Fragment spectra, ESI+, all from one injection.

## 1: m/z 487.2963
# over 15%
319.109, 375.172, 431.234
[M+H]+ of C29H43O4P; best candidate, uncertain: CC(C)(C)c1cc2c(c(C(C)(C)C)c1)OP(=O)(O)Oc1c(cc(C(C)(C)C)cc1C(C)(C)C)C2. Eluted at 5.8 min.
Peak assignments: 319.109 C17H20O4P+ | 375.172 C21H28O4P+ | 431.234 C25H36O4P+
Candidates for C29H43O4P [M+H]+, with the chance of each: 0.53 CC(C)(C)c1cc2c(c(C(C)(C)C)c1)OP(=O)(O)Oc1c(cc(C(C)(C)C)cc1C(C)(C)C)C2 | 0.04 CC(C)(C)c1ccc2c(C(C)(C)C)c1Cc1c(C(C)(C)C)ccc(c1C(C)(C)C)OP(=O)(O)O2 | 0.04 COP1(=O)Oc2c(cc(C(C)(C)C)cc2C(C)(C)C)-c2cc(C(C)(C)C)cc(C(C)(C)C)c2O1 | 0.04 CC(C)(C)c1cc2c(c(C(C)(C)C)c1)Cc1c(cc(C(C)(C)C)cc1C(C)(C)C)OP(=O)(O)O2 | 0.35 something else

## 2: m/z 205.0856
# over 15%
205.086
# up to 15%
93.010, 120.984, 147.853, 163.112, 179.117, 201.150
Tentative composition C12H13O3+. A better scan would help confirm this. Eluted at 5.4 min.

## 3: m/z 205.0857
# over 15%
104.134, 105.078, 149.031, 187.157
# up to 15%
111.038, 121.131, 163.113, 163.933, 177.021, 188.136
Tentative composition C12H13O3+. A better scan would help confirm this. Much of the strong signal is not assigned to this ion. Eluted at 4.8 min.

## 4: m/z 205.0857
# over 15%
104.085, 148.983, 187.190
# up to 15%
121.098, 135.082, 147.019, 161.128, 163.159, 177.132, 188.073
Tentative composition C12H13O3+. A better scan would help confirm this. Much of the strong signal is not assigned to this ion. Eluted at 5.1 min.

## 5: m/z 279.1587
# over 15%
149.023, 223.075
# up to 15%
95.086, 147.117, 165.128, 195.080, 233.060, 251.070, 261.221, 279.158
The ion is C16H23O4+. A better scan would help confirm this. Eluted at 4.6 min.
Peak assignments: 149.023 C8H5O3+ | 195.080 C14H11O+ | 279.158 precursor
Candidates for C16H22O4 [M+H]+, with the chance of each: 0.05 Diisobutyl phthalate, CC(C)COC(=O)c1ccccc1C(=O)OCC(C)C | 0.05 Dibutyl phthalate, CCCCOC(=O)c1ccccc1C(=O)OCCCC | 0.05 MEHP, CCCCC(CC)COC(=O)c1ccccc1C(=O)O | 0.04 Octyl hydrogen phthalate, CCCCCCCCOC(=O)c1ccccc1C(=O)O | 0.81 something else

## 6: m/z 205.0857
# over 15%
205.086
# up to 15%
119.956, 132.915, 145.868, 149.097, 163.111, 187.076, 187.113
Tentative composition C12H13O3+. A better scan would help confirm this. Eluted at 5.1 min.

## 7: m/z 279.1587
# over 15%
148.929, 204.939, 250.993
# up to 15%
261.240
Tentative composition C16H23O4+. A better scan would help confirm this. Much of the strong signal is not assigned to this ion. Eluted at 4.7 min.

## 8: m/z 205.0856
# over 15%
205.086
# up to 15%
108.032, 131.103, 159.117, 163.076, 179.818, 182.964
Tentative composition C12H13O3+. A better scan would help confirm this. Eluted at 5.2 min.

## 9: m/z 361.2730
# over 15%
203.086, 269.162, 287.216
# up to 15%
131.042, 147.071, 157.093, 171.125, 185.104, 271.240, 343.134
Tentative composition C23H37O3+. Much of the strong signal is not assigned to this ion. Eluted at 5.3 min.

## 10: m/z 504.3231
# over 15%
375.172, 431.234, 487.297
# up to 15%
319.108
Tentative composition C29H47NO4P+. Eluted at 5.3 min.
Peak assignments: 319.108 C17H20O4P+ | 375.172 C21H28O4P+ | 431.234 C25H36O4P+ | 487.297 C29H44O4P+
Candidates for C29H43O4P [M+NH4]+, with the chance of each: 0.47 CC(C)(C)c1cc2c(c(C(C)(C)C)c1)OP(=O)(O)Oc1c(cc(C(C)(C)C)cc1C(C)(C)C)C2 | 0.53 something else

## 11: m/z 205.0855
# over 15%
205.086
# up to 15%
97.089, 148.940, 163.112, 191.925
Tentative composition C12H13O3+. A better scan would help confirm this. Eluted at 6.1 min.

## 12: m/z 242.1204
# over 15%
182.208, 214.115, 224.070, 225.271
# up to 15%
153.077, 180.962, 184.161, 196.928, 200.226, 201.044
Tentative composition C12H20NO2S+. A better scan would help confirm this. Much of the strong signal is not assigned to this ion. Eluted at 5.7 min.

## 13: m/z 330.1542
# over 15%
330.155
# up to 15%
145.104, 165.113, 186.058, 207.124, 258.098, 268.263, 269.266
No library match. Ranked ion formulas (unconfirmed): C16H28NO2S2+, score 0.12. Small ions: 165.113 C8H13N4+. Eluted at 5.5 min.

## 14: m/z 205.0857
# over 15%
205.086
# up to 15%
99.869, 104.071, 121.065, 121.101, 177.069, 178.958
Tentative composition C12H13O3+. A better scan would help confirm this. Eluted at 4.7 min.

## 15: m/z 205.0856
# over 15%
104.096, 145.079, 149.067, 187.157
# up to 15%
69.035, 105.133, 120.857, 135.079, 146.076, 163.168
Tentative composition C12H13O3+. A better scan would help confirm this. Much of the strong signal is not assigned to this ion. Eluted at 5.2 min.

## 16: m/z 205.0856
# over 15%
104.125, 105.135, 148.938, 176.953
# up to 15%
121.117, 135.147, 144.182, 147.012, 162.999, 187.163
Tentative composition C12H13O3+. A better scan would help confirm this. Much of the strong signal is not assigned to this ion. Eluted at 5.4 min.

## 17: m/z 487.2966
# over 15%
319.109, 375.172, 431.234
[M+H]+ of C29H43O4P; best candidate, uncertain: CC(C)(C)c1cc2c(c(C(C)(C)C)c1)OP(=O)(O)Oc1c(cc(C(C)(C)C)cc1C(C)(C)C)C2. Eluted at 5.4 min.
Peak assignments: 319.109 C17H20O4P+ | 375.172 C21H28O4P+ | 431.234 C25H36O4P+
Candidates for C29H43O4P [M+H]+, with the chance of each: 0.54 CC(C)(C)c1cc2c(c(C(C)(C)C)c1)OP(=O)(O)Oc1c(cc(C(C)(C)C)cc1C(C)(C)C)C2 | 0.04 CC(C)(C)c1ccc2c(C(C)(C)C)c1Cc1c(C(C)(C)C)ccc(c1C(C)(C)C)OP(=O)(O)O2 | 0.04 COP1(=O)Oc2c(cc(C(C)(C)C)cc2C(C)(C)C)-c2cc(C(C)(C)C)cc(C(C)(C)C)c2O1 | 0.04 CC(C)(C)c1cc2c(c(C(C)(C)C)c1)Cc1c(cc(C(C)(C)C)cc1C(C)(C)C)OP(=O)(O)O2 | 0.34 something else

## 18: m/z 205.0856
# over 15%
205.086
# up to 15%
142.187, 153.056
Tentative composition C12H13O3+. A better scan would help confirm this. Eluted at 5.6 min.

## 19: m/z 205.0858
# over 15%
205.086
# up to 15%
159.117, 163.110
Tentative composition C12H13O3+. A better scan would help confirm this. Eluted at 4.9 min.

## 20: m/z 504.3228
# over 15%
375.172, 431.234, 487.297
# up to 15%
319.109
Tentative composition C29H47NO4P+. Eluted at 5.8 min.
Peak assignments: 319.109 C17H20O4P+ | 375.172 C21H28O4P+ | 431.234 C25H36O4P+ | 487.297 C29H44O4P+
Candidates for C29H43O4P [M+NH4]+, with the chance of each: 0.47 CC(C)(C)c1cc2c(c(C(C)(C)C)c1)OP(=O)(O)Oc1c(cc(C(C)(C)C)cc1C(C)(C)C)C2 | 0.53 something else

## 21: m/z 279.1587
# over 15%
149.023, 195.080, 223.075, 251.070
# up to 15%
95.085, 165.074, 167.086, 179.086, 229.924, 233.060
C16H23O4+; most likely C16H22O4 as [M+H]+. No structure assigned. Eluted at 4.7 min.

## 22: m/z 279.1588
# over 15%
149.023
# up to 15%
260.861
[M+H]+ of C16H22O4; a weak lead is Dibutyl phthalate, CCCCOC(=O)c1ccccc1C(=O)OCCCC or something close to it. Eluted at 4.9 min.
Peak assignments: 149.023 C8H5O3+
Candidates for C16H22O4 [M+H]+, with the chance of each: 0.51 Dibutyl phthalate, CCCCOC(=O)c1ccccc1C(=O)OCCCC | 0.07 Diisobutyl phthalate, CC(C)COC(=O)c1ccccc1C(=O)OCC(C)C | 0.05 MEHP, CCCCC(CC)COC(=O)c1ccccc1C(=O)O | 0.37 something else

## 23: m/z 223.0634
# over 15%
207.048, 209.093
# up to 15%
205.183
Reads as siloxane background ion. A better scan would help confirm this. Eluted at 5.3 min.

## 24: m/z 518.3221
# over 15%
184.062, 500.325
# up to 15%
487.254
The ion is C26H49NO7P+. A better scan would help confirm this. Much of the strong signal is not assigned to this ion. Eluted at 6.0 min.

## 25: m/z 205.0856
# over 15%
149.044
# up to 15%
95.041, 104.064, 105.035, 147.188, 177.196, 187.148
Tentative composition C12H13O3+. A better scan would help confirm this. Much of the strong signal is not assigned to this ion. Eluted at 5.6 min.

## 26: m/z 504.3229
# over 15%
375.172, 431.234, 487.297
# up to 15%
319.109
Tentative composition C29H47NO4P+. Eluted at 5.2 min.
Peak assignments: 319.109 C17H20O4P+ | 375.172 C21H28O4P+ | 431.234 C25H36O4P+ | 487.297 C29H44O4P+
Candidates for C29H43O4P [M+NH4]+, with the chance of each: 0.47 CC(C)(C)c1cc2c(c(C(C)(C)C)c1)OP(=O)(O)Oc1c(cc(C(C)(C)C)cc1C(C)(C)C)C2 | 0.53 something else

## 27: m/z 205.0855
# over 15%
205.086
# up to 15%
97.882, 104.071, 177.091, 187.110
Tentative composition C12H13O3+. Eluted at 5.8 min.

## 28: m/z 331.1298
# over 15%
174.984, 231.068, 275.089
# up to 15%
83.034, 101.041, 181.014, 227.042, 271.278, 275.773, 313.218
Tentative composition C18H15N6O+. May be an in-source fragment. Much of the strong signal is not assigned to this ion. Eluted at 4.6 min.

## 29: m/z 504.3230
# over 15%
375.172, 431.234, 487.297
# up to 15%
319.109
Tentative composition C29H47NO4P+. Eluted at 5.6 min.
Peak assignments: 319.109 C17H20O4P+ | 375.172 C21H28O4P+ | 431.234 C25H36O4P+ | 487.297 C29H44O4P+
Candidates for C29H43O4P [M+NH4]+, with the chance of each: 0.47 CC(C)(C)c1cc2c(c(C(C)(C)C)c1)OP(=O)(O)Oc1c(cc(C(C)(C)C)cc1C(C)(C)C)C2 | 0.53 something else

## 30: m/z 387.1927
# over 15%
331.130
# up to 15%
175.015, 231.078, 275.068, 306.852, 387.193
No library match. Ranked ion formulas (unconfirmed): C19H32O6P+, score 0.20. Mass differences fit C4H8 to 331.130. Eluted at 4.8 min.

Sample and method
Sample origin: Homo sapiens
MS platform: LTQ Velos ETD
Sample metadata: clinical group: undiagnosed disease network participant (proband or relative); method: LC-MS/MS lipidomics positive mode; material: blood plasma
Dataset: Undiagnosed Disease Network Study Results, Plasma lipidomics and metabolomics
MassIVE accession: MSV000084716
